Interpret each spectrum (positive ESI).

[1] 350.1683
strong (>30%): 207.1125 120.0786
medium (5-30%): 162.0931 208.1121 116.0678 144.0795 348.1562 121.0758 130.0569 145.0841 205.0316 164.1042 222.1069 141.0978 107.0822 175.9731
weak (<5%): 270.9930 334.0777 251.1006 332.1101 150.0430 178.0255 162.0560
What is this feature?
Composition C17H24N3O5+; not identified further. This scan alone may not settle the call. Observed at 2.6 min.

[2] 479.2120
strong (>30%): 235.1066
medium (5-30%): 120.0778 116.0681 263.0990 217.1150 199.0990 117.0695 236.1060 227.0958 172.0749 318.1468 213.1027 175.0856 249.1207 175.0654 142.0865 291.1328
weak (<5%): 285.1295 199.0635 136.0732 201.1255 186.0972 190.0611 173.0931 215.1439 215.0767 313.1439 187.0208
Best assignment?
Ion formula probably C22H31N4O8+. (p = 0.56). Observed at 2.6 min.
Peaks: 172.0749 = C11H10NO+; 175.0856 = C10H11N2O+; 201.1255 = C14H17O+; 215.0767 = C7H11N4O4+; 227.0958 = C5H15N4O6+; 235.1066 = C12H15N2O3+; 236.1060 = C16H14NO+; 249.1207 = C13H17N2O3+; 263.0990 = C13H15N2O4+; 291.1328 = C15H19N2O4+; 313.1439 = C20H17N4+; 318.1468 = C21H20NO2+
Chance of each structure for C22H30N4O8 [M+H]+: 0.06 CC(O)C(NC(=O)C(Cc1ccccc1)NC(=O)C(N)CC(=O)O)C(=O)N1CCCC1C(=O)O (in silico); 0.04 CC(O)C(NC(=O)C(CC(=O)O)NC(=O)C(N)Cc1ccccc1)C(=O)N1CCCC1C(=O)O (in silico); 0.90 none of these

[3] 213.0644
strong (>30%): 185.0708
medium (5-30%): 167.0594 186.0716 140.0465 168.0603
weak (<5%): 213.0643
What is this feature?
Ion formula probably C12H9N2O2+. This scan alone may not settle the call. Observed at 2.5 min.

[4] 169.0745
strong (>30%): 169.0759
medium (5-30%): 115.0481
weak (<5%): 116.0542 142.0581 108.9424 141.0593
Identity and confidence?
Ion formula probably C11H9N2+. This scan alone may not settle the call. Observed at 2.4 min.

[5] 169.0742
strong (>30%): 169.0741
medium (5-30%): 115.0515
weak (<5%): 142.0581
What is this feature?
Ion formula probably C11H9N2+. This scan alone may not settle the call. Observed at 2.4 min.

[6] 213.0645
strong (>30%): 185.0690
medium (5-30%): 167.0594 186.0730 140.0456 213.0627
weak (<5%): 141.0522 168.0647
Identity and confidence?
C12H9N2O2+; most likely C12H8N2O2 as [M+H]+. No structure assigned. This scan alone may not settle the call. (p = 0.79). Observed at 2.5 min.
Peaks: 167.0594 = C11H7N2+ (loss of CH2O2); 185.0690 = C11H9N2O+ (loss of CO); 213.0627 = C12H9N2O2+ (precursor)
Chance of each structure for C12H8N2O2 [M+H]+: 0.11 9H-beta-carboline-3-carboxylic acid, O=C(O)c1cc2c3ccccc3nc-2c[nH]1; 0.04 9H-pyrido[3,4-b]indole-3-carboxylic acid, O=C(O)c1cc2c(cn1)[nH]c1ccccc12; 0.85 none of these

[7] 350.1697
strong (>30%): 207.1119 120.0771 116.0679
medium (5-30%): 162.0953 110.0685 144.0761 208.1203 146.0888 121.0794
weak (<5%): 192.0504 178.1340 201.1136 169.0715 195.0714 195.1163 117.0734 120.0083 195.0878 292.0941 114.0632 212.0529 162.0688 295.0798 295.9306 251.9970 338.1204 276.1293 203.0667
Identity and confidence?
[M+H]+ of C17H23N3O5; a weak lead is Ser-Phe-Pro, NC(CO)C(=O)NC(Cc1ccccc1)C(=O)N1CCCC1C(=O)O or something close to it. (p = 0.51). Observed at 2.6 min.
Peaks: 144.0761 = C5H10N3O2+; 195.1163 = C15H15+; 207.1119 = C11H15N2O2+
Chance of each structure for C17H23N3O5 [M+H]+: 0.34 Ser-Phe-Pro, NC(CO)C(=O)NC(Cc1ccccc1)C(=O)N1CCCC1C(=O)O; 0.04 Phe-Ser-Pro, NC(Cc1ccccc1)C(=O)NC(CO)C(=O)N1CCCC1C(=O)O; 0.62 none of these

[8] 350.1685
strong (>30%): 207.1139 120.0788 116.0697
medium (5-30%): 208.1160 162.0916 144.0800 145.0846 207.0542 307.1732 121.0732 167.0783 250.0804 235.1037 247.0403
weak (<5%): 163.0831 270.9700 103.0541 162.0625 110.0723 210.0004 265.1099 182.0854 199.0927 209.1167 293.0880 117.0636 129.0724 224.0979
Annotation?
[M+H]+ of C17H23N3O5; a weak lead is Ser-Phe-Pro, NC(CO)C(=O)NC(Cc1ccccc1)C(=O)N1CCCC1C(=O)O or something close to it. (p = 0.60). Observed at 2.7 min.
Peaks: 103.0541 = C8H7+; 116.0697 = C5H10NO2+; 120.0788 = C8H10N+; 144.0800 = C10H10N+; 145.0846 = C7H13O3+; 207.1139 = C16H15+; 250.0804 = C11H12N3O4+
Chance of each structure for C17H23N3O5 [M+H]+: 0.60 Ser-Phe-Pro, NC(CO)C(=O)NC(Cc1ccccc1)C(=O)N1CCCC1C(=O)O; 0.04 Phe-Ser-Pro, NC(Cc1ccccc1)C(=O)NC(CO)C(=O)N1CCCC1C(=O)O; 0.36 none of these

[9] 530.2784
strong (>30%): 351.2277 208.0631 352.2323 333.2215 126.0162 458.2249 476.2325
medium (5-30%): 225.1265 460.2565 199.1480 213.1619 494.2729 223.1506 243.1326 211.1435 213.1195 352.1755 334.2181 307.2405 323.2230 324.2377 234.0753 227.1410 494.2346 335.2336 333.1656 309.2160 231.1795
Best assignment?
Ion formula probably C26H44NO8S+. (p = 0.77). Observed at 3.9 min.
Peaks: 208.0631 = C7H14NO4S+; 213.1619 = C16H21+; 223.1506 = C14H23S+; 225.1265 = C16H17O+; 227.1410 = C16H19O+; 234.0753 = C12H12NO4+; 307.2405 = C23H31+; 323.2230 = C16H35O4S+; 333.1656 = C19H25O5+; 333.2215 = C21H33OS+; 335.2336 = C24H31O+; 351.2277 = C24H31O2+; 352.1755 = C15H30NO6S+; 352.2323 = C16H34NO7+

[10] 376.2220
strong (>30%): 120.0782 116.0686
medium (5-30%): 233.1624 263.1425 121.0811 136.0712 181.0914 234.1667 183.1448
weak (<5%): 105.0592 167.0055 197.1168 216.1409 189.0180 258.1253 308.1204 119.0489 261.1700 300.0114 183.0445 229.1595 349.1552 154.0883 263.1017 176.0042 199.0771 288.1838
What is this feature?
Ion formula probably C20H30N3O4+. This scan alone may not settle the call. Observed at 3.0 min.

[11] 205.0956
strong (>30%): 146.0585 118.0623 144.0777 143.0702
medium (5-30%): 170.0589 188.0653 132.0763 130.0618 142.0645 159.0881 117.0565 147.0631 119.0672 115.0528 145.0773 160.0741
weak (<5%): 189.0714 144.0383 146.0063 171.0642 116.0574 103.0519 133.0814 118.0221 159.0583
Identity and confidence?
Ion formula probably C11H13N2O2+. This scan alone may not settle the call. Much of the strong signal is not assigned to this ion. Observed at 0.7 min.

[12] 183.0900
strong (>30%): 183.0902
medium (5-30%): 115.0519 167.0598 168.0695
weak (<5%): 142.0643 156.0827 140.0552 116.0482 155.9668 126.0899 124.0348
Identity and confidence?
Composition C12H11N2+; not identified further. This scan alone may not settle the call. Observed at 2.9 min.

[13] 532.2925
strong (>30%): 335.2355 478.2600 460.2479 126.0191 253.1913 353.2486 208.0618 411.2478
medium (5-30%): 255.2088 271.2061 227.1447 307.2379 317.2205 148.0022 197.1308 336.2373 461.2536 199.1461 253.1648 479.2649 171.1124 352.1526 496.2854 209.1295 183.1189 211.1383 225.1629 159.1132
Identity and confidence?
Ion formula probably C26H46NO8S+. (p = 0.59). Observed at 4.0 min.
Peaks: 183.1189 = C11H19S+; 197.1308 = C15H17+; 199.1461 = C15H19+; 208.0618 = C7H14NO4S+; 209.1295 = C16H17+; 225.1629 = C17H21+; 227.1447 = C13H23OS+; 253.1648 = C14H23NO3+•; 255.2088 = C19H27+; 271.2061 = C16H31OS+; 307.2379 = C23H31+; 460.2479 = C26H38NO4S+ (loss of H8O4); 478.2600 = C26H40NO5S+ (loss of 3 H2O); 496.2854 = C26H42NO8+ (loss of H4S)

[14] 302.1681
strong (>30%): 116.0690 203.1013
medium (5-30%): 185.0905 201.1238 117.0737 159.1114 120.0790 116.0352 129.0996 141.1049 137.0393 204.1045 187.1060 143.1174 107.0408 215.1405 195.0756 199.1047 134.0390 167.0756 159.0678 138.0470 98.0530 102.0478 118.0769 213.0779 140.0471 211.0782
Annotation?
Ion formula probably C13H24N3O5+. (p = 0.56). Observed at 0.5 min.
Peaks: 116.0352 = C7H4N2+•; 116.0690 = C5H10NO2+; 120.0790 = C8H10N+; 143.1174 = C7H15N2O+; 159.1114 = C7H15N2O2+; 185.0905 = C8H13N2O3+; 187.1060 = C8H15N2O3+; 201.1238 = C12H15N3+•; 203.1013 = C8H15N2O4+ (loss of C5H9NO)
Chance of each structure for C13H23N3O5 [M+H]+: 0.20 Val-Ser-Pro, CC(C)C(N)C(=O)NC(CO)C(=O)N1CCCC1C(=O)O; 0.09 Ser-Val-Pro, CC(C)C(NC(=O)C(N)CO)C(=O)N1CCCC1C(=O)O; 0.71 none of these

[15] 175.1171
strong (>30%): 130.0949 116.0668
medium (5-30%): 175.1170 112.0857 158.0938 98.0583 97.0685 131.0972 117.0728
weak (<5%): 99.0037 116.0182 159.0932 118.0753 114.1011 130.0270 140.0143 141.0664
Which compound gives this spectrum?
Composition C6H15N4O2+; not identified further. This scan alone may not settle the call. Much of the strong signal is not assigned to this ion. Observed at 0.2 min.

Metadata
Source given for the study: animalia
Mass spectrometer: maXis
Preparation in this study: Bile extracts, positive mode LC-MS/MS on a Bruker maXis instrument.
Method: positive mode LC-MS/MS, maXis
Material: bile
Project: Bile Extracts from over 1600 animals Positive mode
Tags: Bile Acids, Animals, Bile Salts
Accession: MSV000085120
